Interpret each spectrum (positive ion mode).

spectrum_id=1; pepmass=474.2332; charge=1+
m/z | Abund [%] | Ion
99.0441 | 1 | 
102.0914 | 1 | 
115.0391 | 3 | 
123.1169 | 33 | C9H15+
133.0859 | 1 | 
159.0289 | 2 | 
159.0652 | 5 | C7H11O4+
176.0918 | 6 | C7H14NO4+
203.0551 | 3 | 
216.1231 | 100 | C10H18NO4+
220.0814 | 5 | C8H14NO6+
236.1046 | 9 | 
242.1386 | 4 | C12H20NO4+
255.1589 | 1 | 
260.1128 | 81 | C11H18NO6+
286.1288 | 3 | 
298.2014 | 2 | 
342.1911 | 2 | 
474.2336 | 51 | C22H36NO10+ (precursor)
Call: Best ion formula, uncertain: C22H36NO10+. It comes off at 2.9 min.

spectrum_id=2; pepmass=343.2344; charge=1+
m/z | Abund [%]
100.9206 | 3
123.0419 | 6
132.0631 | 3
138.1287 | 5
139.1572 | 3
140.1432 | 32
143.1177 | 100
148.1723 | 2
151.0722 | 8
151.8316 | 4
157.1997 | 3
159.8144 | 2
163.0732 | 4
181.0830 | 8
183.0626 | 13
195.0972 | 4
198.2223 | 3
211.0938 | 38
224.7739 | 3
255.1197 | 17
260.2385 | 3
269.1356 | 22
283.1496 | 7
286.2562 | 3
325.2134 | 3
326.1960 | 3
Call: Low-mass fragments fit 140.1432 C9H18N+. Ranked ion formulas (unconfirmed): C16H31N4O4+ (68% of fragment height). It comes off at 3.9 min.

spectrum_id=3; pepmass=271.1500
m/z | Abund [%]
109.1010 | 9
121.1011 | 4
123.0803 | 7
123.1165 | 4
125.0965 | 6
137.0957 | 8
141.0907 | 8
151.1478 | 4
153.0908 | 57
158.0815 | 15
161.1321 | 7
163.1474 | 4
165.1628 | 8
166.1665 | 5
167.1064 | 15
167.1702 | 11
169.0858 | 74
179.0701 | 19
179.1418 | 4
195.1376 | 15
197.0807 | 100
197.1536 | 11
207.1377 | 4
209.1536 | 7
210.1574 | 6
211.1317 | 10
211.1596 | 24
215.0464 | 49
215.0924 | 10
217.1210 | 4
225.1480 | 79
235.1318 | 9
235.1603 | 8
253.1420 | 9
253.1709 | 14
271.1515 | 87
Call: Low-mass fragments fit 161.1321 C12H17+, 109.1010 C8H13+. It comes off at 2.9 min.

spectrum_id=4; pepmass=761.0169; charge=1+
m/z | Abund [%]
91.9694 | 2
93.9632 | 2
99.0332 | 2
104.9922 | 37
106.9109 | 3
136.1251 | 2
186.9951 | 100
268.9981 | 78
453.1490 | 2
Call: Probably not a sample metabolite as such: salt cluster ion, C18H27O18Na10+. It comes off at 3.3 min.

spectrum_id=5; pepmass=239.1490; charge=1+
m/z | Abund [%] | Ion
123.1169 | 64 | C9H15+
133.0860 | 100 | C6H13O3+ from *CCOCCOCCO
140.1434 | 23 | 
151.0965 | 9 | C6H15O4+ from *OCCOCCOCCO
166.0864 | 47 | 
166.1229 | 11 | 
177.1122 | 12 | C8H17O4+ from *CCOCCOCCOCCO
181.0860 | 5 | 
195.1229 | 8 | C8H19O5+ loss of C2H4O
221.1284 | 3 | 
221.1656 | 4 | 
222.1490 | 8 | 
222.1853 | 10 | 
Call: [M+H]+ of C10H22O6, probably pentaethylene glycol, OCCOCCOCCOCCOCCO. Class: Organooxygen compounds. It comes off at 3.7 min.
Structure candidates for C10H22O6 [M+H]+, most likely first: pentaethylene glycol, OCCOCCOCCOCCOCCO 76% | other 24%

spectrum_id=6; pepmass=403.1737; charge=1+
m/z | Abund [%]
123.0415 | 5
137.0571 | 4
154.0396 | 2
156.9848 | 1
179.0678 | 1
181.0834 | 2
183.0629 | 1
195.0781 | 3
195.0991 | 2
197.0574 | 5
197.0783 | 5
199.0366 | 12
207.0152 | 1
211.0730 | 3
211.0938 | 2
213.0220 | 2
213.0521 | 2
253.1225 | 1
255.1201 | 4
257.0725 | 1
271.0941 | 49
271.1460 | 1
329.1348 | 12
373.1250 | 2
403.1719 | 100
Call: Ranked ion formulas (unconfirmed): C20H28NaO7+ (97% of fragment height). It comes off at 3.3 min.

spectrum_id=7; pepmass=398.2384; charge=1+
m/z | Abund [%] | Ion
97.0647 | 6 | C6H9O+
98.0595 | 2 | 
99.0439 | 11 | C5H7O2+
100.0756 | 10 | 
103.0389 | 41 | C4H7O3+
111.0437 | 7 | C6H7O2+
111.0802 | 2 | 
116.0703 | 11 | 
123.0803 | 3 | 
124.0829 | 2 | 
125.0594 | 3 | 
126.0219 | 11 | 
128.0708 | 5 | 
129.0548 | 3 | 
130.0861 | 2 | 
133.0861 | 7 | C6H13O3+
139.0727 | 5 | 
151.0727 | 6 | 
160.0966 | 100 | C7H14NO3+
169.0843 | 3 | 
182.0497 | 6 | 
183.0996 | 2 | 
244.7551 | 2 | 
266.1071 | 17 | 
Call: Best ion formula, uncertain: C17H36NO9+. This ion alone may not settle the call. It comes off at 3.2 min.

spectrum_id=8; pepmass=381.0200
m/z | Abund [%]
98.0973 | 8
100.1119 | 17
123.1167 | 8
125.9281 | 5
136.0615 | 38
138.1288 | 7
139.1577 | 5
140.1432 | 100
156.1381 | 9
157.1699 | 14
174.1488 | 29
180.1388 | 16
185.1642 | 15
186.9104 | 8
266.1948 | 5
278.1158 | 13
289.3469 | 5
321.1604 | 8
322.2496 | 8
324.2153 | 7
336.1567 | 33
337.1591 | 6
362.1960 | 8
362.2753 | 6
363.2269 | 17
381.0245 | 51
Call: Low-mass fragments fit 157.1699 C9H21N2+, 140.1432 C9H18N+, 123.1167 C9H15+, 100.1119 C6H14N+, 98.0973 C6H12N+. It comes off at 3.8 min.

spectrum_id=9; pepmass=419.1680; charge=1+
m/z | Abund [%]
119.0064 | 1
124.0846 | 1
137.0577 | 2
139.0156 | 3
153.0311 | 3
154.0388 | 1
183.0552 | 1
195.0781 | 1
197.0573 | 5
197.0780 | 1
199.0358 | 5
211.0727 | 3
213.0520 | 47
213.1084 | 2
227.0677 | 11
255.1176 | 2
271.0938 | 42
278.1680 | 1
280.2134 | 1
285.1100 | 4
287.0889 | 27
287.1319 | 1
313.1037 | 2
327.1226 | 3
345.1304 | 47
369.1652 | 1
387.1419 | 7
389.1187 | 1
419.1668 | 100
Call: Neutral losses: CH4O to 387.1419. Ranked ion formulas (unconfirmed): C20H28NaO8+ (98% of fragment height). It comes off at 3.4 min.

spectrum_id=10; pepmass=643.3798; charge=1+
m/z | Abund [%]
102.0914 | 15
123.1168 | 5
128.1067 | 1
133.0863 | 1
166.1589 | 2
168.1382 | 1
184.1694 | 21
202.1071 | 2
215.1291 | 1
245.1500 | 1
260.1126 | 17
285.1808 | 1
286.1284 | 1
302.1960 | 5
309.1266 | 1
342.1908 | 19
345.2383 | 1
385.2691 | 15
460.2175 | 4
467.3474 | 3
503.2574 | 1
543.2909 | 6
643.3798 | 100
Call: Neutral losses: C6H8O6 to 467.3474. Low-mass fragments fit 166.1589 C11H20N+, 123.1168 C9H15+. It comes off at 2.9 min.

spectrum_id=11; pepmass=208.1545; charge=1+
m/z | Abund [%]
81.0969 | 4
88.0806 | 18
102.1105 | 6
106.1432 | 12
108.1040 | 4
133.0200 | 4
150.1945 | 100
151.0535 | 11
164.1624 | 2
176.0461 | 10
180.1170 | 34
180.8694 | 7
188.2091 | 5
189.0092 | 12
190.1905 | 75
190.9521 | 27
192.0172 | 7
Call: The ion is C9H22NO4+. A better scan would help confirm this. Much of the strong signal is not assigned to this ion. It comes off at 3.5 min.

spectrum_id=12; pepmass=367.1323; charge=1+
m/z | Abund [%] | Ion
90.0551 | 9 | C3H8NO2+
91.0543 | 3 | 
114.0374 | 6 | C5H8NS+
116.0707 | 7 | C5H10NO2+
129.0658 | 3 | 
160.0429 | 100 | C6H10NO2S+ from *C1NC(C(=O)O)C(C)(C)S1
172.0428 | 2 | 
176.0708 | 6 | C10H10NO2+
186.0589 | 1 | 
200.0376 | 5 | C8H10NO3S+
203.0818 | 4 | C11H11N2O2+
208.0970 | 7 | C11H14NO3+ from *C(NC(=O)Cc1ccccc1)C(=O)OC
217.0643 | 43 | 
218.0484 | 2 | 
220.0428 | 18 | C11H10NO2S+
232.0639 | 5 | C9H14NO4S+ from *C(C(=O)OC)C1NC(C(=O)O)C(C)(C)S1
234.0585 | 7 | C12H12NO2S+
249.0904 | 1 | 
317.0957 | 5 | C16H17N2O3S+ loss of CH6O2
321.1270 | 1 | 
335.1064 | 27 | C16H19N2O4S+ loss of CH4O
367.1318 | 4 | C17H23N2O5S+ (precursor)
Call: [M+H]+ of C17H22N2O5S, probably COC(=O)C(NC(=O)Cc1ccccc1)C1NC(C(=O)O)C(C)(C)S1. Class: Carboxylic acids and derivatives. It comes off at 2.8 min.
Structure candidates for C17H22N2O5S [M+H]+, most likely first: COC(=O)C(NC(=O)Cc1ccccc1)C1NC(C(=O)O)C(C)(C)S1 72% | other 28%

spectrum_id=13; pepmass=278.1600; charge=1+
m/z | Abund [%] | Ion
108.0936 | 7 | 
125.1614 | 8 | 
174.1488 | 100 | C9H20NO2+
214.1407 | 24 | 
271.2149 | 7 | 
Call: Best ion formula, uncertain: C12H24NO6+. This ion alone may not settle the call. It comes off at 3.3 min.

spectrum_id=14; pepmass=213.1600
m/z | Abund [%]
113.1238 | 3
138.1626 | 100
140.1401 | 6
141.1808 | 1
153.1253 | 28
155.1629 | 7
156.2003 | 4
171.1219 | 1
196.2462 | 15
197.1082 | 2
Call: Best ion formula, uncertain: C11H21N2O2+. A better scan would help confirm this. Much of the strong signal is not assigned to this ion. It comes off at 3.9 min.

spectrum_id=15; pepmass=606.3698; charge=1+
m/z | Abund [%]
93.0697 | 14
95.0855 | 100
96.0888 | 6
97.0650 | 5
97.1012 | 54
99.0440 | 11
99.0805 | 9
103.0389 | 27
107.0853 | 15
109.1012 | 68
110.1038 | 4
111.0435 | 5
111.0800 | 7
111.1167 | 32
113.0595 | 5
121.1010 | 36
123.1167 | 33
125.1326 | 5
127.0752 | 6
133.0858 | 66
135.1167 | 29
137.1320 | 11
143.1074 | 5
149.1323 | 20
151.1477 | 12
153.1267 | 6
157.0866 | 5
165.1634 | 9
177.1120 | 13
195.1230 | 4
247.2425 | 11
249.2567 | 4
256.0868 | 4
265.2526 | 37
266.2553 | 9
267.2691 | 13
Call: Low-mass fragments fit 165.1634 C12H21+, 157.0866 C8H13O3+, 151.1477 C11H19+, 149.1323 C11H17+, 137.1320 C10H17+, 135.1167 C10H15+, 123.1167 C9H15+, 121.1010 C9H13+, 111.1167 C8H15+, 109.1012 C8H13+, 107.0853 C8H11+, 103.0389 C4H7O3+, 97.1012 C7H13+, 95.0855 C7H11+, 93.0697 C7H9+. It comes off at 2.9 min.

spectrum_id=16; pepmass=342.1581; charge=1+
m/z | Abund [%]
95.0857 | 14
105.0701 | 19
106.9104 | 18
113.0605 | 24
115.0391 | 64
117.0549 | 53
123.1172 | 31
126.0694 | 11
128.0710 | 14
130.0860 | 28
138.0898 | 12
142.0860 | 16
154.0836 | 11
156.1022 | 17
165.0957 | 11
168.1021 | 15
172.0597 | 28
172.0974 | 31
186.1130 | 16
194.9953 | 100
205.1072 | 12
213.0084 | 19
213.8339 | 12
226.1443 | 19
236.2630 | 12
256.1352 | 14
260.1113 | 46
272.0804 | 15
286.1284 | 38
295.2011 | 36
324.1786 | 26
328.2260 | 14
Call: Low-mass fragments fit 172.0974 C8H14NO3+, 156.1022 C8H14NO2+, 128.0710 C6H10NO2+, 123.1172 C9H15+, 117.0549 C5H9O3+, 115.0391 C5H7O3+, 113.0605 C6H9O2+, 105.0701 C8H9+, 95.0857 C7H11+. Ranked ion formulas (unconfirmed): C13H28NO7S+ (67% of fragment height). It comes off at 2.9 min.

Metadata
Organism: Homo sapiens
MS platform: LTQ Orbitrap Velos
Treatment: mock infection
Time: 48 h
Material: primary human airway epithelial cells
Method: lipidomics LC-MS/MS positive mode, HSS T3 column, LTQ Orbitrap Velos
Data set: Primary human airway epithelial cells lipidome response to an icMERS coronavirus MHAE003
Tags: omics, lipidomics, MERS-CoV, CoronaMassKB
